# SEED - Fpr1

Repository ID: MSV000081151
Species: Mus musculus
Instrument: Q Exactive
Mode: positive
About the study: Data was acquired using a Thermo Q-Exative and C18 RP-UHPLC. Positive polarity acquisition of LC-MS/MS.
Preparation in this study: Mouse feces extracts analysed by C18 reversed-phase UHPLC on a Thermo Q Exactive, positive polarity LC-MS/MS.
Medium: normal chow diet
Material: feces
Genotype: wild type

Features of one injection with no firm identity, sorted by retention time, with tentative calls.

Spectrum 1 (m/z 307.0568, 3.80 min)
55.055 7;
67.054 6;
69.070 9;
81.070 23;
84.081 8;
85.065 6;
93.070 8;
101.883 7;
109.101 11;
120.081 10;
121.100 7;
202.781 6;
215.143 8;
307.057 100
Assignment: Ranked ion formulas (unconfirmed): C14H15N2O2S2+ 0.83. Top candidate: [M+H]+ of C14H14N2O2S2. Under C14H15N2O2S2+: fragments: 120.081 C8H10N+, 93.070 C7H9+, 85.065 C5H9O+, 84.081 C5H10N+, 81.070 C6H9+, 69.070 C5H9+, 67.054 C5H7+, 55.055 C4H7+.

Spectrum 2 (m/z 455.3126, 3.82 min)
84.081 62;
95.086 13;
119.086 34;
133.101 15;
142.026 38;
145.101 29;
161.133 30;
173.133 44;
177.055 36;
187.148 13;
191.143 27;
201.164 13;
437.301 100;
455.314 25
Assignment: Ranked ion formulas (unconfirmed): C24H43N2O6+ 0.46. Fragments with one fitting formula: 173.133 C13H17+, 161.133 C12H17+, 145.101 C11H13+, 133.101 C10H13+, 119.086 C9H11+, 95.086 C7H11+, 84.081 C5H10N+. Often a marker: 84.081 (lysine or pipecolate immonium); isomers are possible.

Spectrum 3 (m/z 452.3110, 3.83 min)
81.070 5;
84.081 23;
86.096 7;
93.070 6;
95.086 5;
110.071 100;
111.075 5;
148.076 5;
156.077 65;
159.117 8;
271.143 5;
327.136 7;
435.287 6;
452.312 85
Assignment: Likely formula C24H41N3O5 ([M+H]+, ion C24H42N3O5+). This scan alone may not settle the call. (p = 0.72).
Annotated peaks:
452.312: precursor
435.287: C24H39N2O5+ loss of NH3
159.117: C12H15+
156.077: C6H10N3O2+
148.076: C9H10NO+
110.071: C5H8N3+
95.086: C7H11+
93.070: C7H9+
86.096: C5H12N+
84.081: C5H10N+
81.070: C6H9+
